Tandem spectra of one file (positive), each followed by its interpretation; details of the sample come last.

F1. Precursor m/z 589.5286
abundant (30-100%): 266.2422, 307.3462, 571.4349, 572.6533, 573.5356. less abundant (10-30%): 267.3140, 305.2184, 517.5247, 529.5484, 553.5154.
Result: Ion formula probably C37H69N2O3+. Another ion of the same compound would help confirm this. tR 61.9 min.

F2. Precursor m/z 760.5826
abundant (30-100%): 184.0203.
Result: Composition C42H83NO8P+; not identified further. tR 61.3 min.

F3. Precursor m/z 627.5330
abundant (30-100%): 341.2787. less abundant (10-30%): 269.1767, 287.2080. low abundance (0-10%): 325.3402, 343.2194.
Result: Composition C41H71O4+; not identified further. A better scan would help confirm this. Much of the strong signal is not assigned to this ion. tR 61.5 min.

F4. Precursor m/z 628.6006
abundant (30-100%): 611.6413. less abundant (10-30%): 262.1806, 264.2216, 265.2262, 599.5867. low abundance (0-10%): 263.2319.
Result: Composition C42H78NO2+; not identified further. A better scan would help confirm this. Much of the strong signal is not assigned to this ion. tR 62.0 min.

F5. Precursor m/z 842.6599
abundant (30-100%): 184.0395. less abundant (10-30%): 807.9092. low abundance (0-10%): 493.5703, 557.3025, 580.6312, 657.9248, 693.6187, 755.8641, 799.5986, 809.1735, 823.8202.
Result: Likely formula C48H92NO8P ([M+H]+, ion C48H93NO8P+). A better scan would help confirm this. tR 61.2 min.
Assigned peaks: 693.6187 C47H81O3+; 493.5703 C35H73+; 184.0395 C11H6NO2+

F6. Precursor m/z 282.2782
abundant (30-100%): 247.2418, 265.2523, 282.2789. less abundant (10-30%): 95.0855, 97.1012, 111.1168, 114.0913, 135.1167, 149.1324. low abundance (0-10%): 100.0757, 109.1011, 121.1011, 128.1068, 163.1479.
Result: A weak lead: FA 18:1 amide, C18H35NO, [M+H]+. tR 61.3 min.
Assigned peaks: 282.2789 C18H36NO+ precursor; 265.2523 C18H33O+ loss of NH3; 247.2418 C18H31+ loss of H2O + NH3; 149.1324 C11H17+; 135.1167 C10H15+; 128.1068 C7H14NO+; 121.1011 C9H13+; 114.0913 C6H12NO+; 111.1168 C8H15+; 109.1011 C8H13+; 100.0757 C5H10NO+; 97.1012 C7H13+; 95.0855 C7H11+

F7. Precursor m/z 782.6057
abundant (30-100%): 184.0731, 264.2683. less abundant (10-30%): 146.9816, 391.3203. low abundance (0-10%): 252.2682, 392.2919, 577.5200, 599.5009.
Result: Ion formula probably C45H85NO7P+. tR 61.4 min.
Assigned peaks: 599.5009 C39H67O4+; 577.5200 C37H69O4+; 392.2919 C20H43NO4P+; 391.3203 C25H43O3+; 264.2683 C18H34N+; 252.2682 C17H34N+; 184.0731 C5H15NO4P+

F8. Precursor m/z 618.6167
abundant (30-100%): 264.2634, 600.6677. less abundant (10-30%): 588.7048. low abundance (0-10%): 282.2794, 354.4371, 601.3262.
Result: Composition C41H80NO2+; not identified further. A better scan would help confirm this. Much of the strong signal is not assigned to this ion. tR 62.3 min.

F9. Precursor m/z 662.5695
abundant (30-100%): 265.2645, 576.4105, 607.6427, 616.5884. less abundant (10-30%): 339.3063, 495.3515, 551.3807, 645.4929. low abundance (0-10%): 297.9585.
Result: Ion formula probably C41H76NO5+. A better scan would help confirm this. tR 61.8 min.

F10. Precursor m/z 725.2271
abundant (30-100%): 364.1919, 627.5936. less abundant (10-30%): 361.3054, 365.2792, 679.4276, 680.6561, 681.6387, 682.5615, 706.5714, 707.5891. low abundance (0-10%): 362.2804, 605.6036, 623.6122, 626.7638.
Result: Ion formula probably C33H41O18+. A better scan would help confirm this. Much of the strong signal is not assigned to this ion. tR 61.3 min.

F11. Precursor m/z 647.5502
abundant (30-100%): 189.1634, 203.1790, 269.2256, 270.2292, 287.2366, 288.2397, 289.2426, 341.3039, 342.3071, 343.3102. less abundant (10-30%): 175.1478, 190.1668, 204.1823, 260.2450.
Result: Unknown. tR 61.5 min.

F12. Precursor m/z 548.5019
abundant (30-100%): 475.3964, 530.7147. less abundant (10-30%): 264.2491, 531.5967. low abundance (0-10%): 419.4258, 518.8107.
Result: Ion formula probably C35H66NO3+. A better scan would help confirm this. Much of the strong signal is not assigned to this ion. tR 61.9 min.

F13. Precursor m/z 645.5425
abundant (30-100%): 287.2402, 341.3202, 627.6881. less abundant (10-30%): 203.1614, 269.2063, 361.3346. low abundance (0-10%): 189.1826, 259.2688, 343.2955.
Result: Ion formula probably C41H73O5+. Much of the strong signal is not assigned to this ion. tR 61.4 min.

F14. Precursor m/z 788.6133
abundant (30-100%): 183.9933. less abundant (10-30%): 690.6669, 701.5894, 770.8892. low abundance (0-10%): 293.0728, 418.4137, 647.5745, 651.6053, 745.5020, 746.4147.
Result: Ion formula probably C44H87NO8P+. A better scan would help confirm this. tR 62.3 min.

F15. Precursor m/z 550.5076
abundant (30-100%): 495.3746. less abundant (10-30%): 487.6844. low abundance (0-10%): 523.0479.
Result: Ion formula probably C35H66NO3+. What was isolated is the M+2 isotope of that ion. tR 62.0 min.

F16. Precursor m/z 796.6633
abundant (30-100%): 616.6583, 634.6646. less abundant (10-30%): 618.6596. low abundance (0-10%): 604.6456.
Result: Composition C47H90NO8+; not identified further. A better scan would help confirm this. tR 61.8 min.

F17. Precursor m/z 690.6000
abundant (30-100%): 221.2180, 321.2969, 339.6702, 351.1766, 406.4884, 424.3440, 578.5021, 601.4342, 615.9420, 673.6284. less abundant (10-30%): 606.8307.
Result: Ion formula probably C43H80NO5+. A better scan would help confirm this. tR 61.4 min.

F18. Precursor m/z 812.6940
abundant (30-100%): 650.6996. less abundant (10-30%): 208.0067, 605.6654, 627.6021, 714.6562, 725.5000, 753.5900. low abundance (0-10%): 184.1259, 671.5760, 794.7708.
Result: Composition C48H94NO8+; not identified further. A better scan would help confirm this. tR 61.9 min.

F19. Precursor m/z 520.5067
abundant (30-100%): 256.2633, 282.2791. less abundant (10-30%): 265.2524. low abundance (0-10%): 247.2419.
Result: Tentatively N-hexadecanoyloctadec-9-enamide, CCCCCCCCC=CCCCCCCCC(=O)NC(=O)CCCCCCCCCCCCCCC or a related isomer (C34H65NO2, [M+H]+). Likely class: Fatty Acyls. tR 62.3 min.
Assigned peaks: 282.2791 C18H36NO+; 265.2524 C18H33O+; 256.2633 C16H34NO+; 247.2419 C18H31+
Candidates for C34H65NO2 [M+H]+, with the chance of each: N-hexadecanoyloctadec-9-enamide, CCCCCCCCC=CCCCCCCCC(=O)NC(=O)CCCCCCCCCCCCCCC 61%; other 39%

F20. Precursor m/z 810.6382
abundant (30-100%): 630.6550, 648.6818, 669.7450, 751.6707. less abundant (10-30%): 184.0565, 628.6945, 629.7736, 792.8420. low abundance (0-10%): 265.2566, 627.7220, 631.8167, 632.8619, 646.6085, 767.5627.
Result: Ion formula probably C47H89NO7P+. A better scan would help confirm this. tR 62.2 min.

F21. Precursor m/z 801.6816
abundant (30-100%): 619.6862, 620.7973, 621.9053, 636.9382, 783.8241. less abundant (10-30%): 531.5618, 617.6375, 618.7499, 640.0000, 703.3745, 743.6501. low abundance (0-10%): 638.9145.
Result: Ion formula probably C46H94N2O6P+. tR 61.6 min.

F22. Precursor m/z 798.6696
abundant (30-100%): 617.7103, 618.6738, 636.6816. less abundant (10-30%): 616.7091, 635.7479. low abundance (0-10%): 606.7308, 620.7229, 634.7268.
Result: Composition C47H90NO8+; not identified further. What was isolated is the M+2 isotope of that ion. tR 61.5 min.

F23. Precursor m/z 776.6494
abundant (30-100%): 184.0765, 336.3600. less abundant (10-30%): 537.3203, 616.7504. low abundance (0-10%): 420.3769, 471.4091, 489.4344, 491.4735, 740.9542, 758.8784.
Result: Ion formula probably C44H91NO7P+. tR 61.9 min.

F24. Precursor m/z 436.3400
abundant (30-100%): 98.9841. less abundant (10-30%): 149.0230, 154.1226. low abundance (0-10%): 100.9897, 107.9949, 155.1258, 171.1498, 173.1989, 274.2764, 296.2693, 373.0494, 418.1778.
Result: Ion formula probably C26H46NO4+. A better scan would help confirm this. tR 61.7 min.

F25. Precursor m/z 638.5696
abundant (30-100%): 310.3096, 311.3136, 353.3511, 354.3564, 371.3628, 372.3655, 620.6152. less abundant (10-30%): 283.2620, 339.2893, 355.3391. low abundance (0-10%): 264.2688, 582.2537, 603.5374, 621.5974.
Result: Ion formula probably C39H76NO5+. tR 61.4 min.

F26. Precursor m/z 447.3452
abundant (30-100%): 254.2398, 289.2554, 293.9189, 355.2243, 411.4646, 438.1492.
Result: Ion formula probably C28H47O4+. Much of the strong signal is not assigned to this ion. tR 61.6 min.

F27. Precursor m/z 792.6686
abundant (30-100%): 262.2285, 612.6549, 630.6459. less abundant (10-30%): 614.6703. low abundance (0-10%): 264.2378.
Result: A weak lead: HexCer 42:2;O2, C48H91NO8, [M+H-H2O]+. A better scan would help confirm this. tR 61.7 min.
Assigned peaks: 262.2285 C18H30O+•

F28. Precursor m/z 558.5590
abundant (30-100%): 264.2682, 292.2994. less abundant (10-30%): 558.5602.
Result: Likely formula C38H75NO3 ([M+H-2H2O]+, ion C38H72NO+). tR 61.4 min.
Assigned peaks: 558.5602 C38H72NO+ precursor; 292.2994 C20H38N+; 264.2682 C18H34N+

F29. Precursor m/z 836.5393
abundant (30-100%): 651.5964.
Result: A weak lead: PS 40:6, C46H78NO10P, [M+H]+. A better scan would help confirm this. tR 62.2 min.
Assigned peaks: 651.5964 C44H77NO2+•

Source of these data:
Organism or sample type: Mus musculus
Acquired on: LTQ Orbitrap Velos
Method: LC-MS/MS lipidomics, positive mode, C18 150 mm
Extract: MPLEx chloroform/methanol, lipid phase
Material: brain cortex
Treatment: mock (PBS)
Time: 1 days
Strain: C57BL/6J
Study: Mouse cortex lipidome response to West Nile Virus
Keywords: omics, lipidomics, WNV
MassIVE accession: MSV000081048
